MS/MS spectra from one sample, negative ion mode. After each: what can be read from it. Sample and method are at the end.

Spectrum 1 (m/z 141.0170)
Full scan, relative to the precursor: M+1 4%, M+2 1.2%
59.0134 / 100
Ion C4H6NaO4-, likely [M-H+HCOONa]- of C3H6O2; structure open. Another ion of the same compound would help confirm this. (p = 0.78). Observed at 317 s. Energy setting: 35.
Assigned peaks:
- m/z 59.0134 C2H3O2- (C2H3NaO2 lost)

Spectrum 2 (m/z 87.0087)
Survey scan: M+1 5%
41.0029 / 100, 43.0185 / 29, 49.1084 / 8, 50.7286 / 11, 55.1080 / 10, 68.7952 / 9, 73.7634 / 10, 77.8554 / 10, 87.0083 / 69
Composition C3H3O3-; not identified further. (p = 1.00). Observed at 318 s. Energy setting: 35.
Assigned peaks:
- m/z 41.0029 C2HO- (CH2O2 lost)
- m/z 43.0185 C2H3O- (CO2 lost)
- m/z 87.0083 C3H3O3- (precursor)

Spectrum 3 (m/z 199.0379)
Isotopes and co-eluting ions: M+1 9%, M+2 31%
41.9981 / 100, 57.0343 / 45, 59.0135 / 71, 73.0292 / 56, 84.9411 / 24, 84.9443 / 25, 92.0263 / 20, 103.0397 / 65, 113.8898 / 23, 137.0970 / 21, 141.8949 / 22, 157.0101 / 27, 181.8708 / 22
Composition C6H12ClO5-; not identified further. Another ion of the same compound would help confirm this. Observed at 319 s. Energy setting: 35.

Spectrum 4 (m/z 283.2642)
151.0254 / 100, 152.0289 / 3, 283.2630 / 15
Tentative composition C18H35O2-. Much of the strong signal is not assigned to this ion. The spectrum may be mixed. Observed at 320 s. Energy setting: 35.

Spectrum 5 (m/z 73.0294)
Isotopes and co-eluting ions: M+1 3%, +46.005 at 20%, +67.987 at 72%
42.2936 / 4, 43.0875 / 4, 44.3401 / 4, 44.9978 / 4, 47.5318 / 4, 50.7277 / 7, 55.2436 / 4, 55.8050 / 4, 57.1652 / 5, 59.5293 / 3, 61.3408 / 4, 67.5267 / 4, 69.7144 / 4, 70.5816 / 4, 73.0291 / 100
Composition C3H5O2-; not identified further. This scan alone may not settle the call. Observed at 321 s. Energy setting: 35.

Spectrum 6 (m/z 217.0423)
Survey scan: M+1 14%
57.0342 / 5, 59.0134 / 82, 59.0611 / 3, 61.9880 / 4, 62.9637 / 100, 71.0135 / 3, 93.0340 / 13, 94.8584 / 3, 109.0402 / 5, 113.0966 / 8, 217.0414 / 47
Tentatively Diphenylphosphinic acid, O=P(O)(c1ccccc1)c1ccccc1 (C12H11O2P, [M-H]-). (p = 0.52). Observed at 321 s. Energy setting: 35.
Assigned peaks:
- m/z 62.9637 O2P-
- m/z 217.0414 C12H10O2P- (precursor)
Possible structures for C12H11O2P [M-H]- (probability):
- Diphenylphosphinic acid, O=P(O)(c1ccccc1)c1ccccc1 52%
- not listed 48%

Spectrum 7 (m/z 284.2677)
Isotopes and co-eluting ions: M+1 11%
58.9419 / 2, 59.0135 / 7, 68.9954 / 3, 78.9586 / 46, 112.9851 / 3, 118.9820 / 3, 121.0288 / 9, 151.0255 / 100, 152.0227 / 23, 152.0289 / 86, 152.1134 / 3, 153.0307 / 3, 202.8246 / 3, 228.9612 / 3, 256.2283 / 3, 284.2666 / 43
Composition C18H35O2-; not identified further. The selected precursor is its M+1 isotope peak. Observed at 322 s. Energy setting: 35.

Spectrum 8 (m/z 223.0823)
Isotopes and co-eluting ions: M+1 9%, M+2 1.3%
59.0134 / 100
Ion C8H15O7-, likely [M+CH3COO]- of C6H12O5; structure open. Another ion of the same compound would help confirm this. (p = 0.88). Observed at 322 s. Energy setting: 35.
Assigned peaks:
- m/z 59.0134 C2H3O2-

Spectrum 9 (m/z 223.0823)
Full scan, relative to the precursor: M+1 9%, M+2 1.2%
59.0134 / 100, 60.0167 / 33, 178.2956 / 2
Tentative composition C8H15O7-. (p = 0.89). Observed at 323 s. Energy setting: 35.
Assigned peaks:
- m/z 59.0134 C2H3O2-

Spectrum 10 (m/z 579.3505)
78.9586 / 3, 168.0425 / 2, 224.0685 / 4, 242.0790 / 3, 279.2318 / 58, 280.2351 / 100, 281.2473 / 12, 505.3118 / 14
Tentative composition C28H53NO9P-. The selected precursor is its M+1 isotope peak. Observed at 325 s. Energy setting: 35.

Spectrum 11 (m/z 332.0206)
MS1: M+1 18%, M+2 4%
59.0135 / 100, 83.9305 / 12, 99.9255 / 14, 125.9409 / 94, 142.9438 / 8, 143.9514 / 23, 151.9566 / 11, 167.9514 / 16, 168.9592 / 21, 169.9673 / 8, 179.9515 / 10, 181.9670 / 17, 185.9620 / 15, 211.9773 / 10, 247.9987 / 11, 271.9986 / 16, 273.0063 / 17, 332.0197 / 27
Reads as inorganic or metal-containing ion. (p = 0.80). Observed at 325 s. Energy setting: 35.

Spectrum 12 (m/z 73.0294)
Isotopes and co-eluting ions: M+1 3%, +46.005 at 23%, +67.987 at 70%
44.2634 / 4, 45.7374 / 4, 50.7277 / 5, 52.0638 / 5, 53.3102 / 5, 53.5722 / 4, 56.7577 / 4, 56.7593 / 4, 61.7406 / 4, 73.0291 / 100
Composition C3H5O2-; not identified further. This scan alone may not settle the call. Observed at 326 s. Energy setting: 35.

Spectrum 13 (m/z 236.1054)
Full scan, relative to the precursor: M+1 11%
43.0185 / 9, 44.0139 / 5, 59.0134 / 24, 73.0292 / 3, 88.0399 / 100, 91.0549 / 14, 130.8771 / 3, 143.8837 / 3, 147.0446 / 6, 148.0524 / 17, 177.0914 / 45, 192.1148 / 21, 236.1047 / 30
Candidate ion formulas, none certain: C9H19NO4P-, score 0.17. Precursor loses CO2 to 192.1148. Small ions: 91.0549 C7H7-, 88.0399 C3H6NO2-, 59.0134 C2H3O2-, 43.0185 C2H3O-. Observed at 327 s. Energy setting: 35.

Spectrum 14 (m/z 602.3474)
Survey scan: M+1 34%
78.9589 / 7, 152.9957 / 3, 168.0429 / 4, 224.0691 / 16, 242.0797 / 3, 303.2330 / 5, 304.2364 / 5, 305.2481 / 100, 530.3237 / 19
Probably LPC 20:4, C28H50NO7P, as [M+CH3COO]-. This scan alone may not settle the call. (p = 0.76). Observed at 327 s. Energy setting: 35.
Assigned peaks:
- m/z 78.9589 O3P-
- m/z 224.0691 C7H15NO5P-
- m/z 530.3237 C27H49NO7P- (C3H4O2 lost)

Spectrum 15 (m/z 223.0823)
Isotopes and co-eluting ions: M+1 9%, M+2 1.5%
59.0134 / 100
Ion C8H15O7-, likely [M+CH3COO]- of C6H12O5; structure open. Another ion of the same compound would help confirm this. (p = 0.90). Observed at 328 s. Energy setting: 35.
Assigned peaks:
- m/z 59.0134 C2H3O2-

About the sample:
Species: Homo sapiens
MS platform: Thermo Orbitrap Fusion Lumos Tribrid
Method: HILIC negative
Treatment: CD19 CAR T cell therapy
Material: bone marrow serum
Clinical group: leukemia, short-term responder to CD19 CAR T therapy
Time: day 28 after CAR T infusion
Sample metadata: sample source: Bone marrow serum
Title: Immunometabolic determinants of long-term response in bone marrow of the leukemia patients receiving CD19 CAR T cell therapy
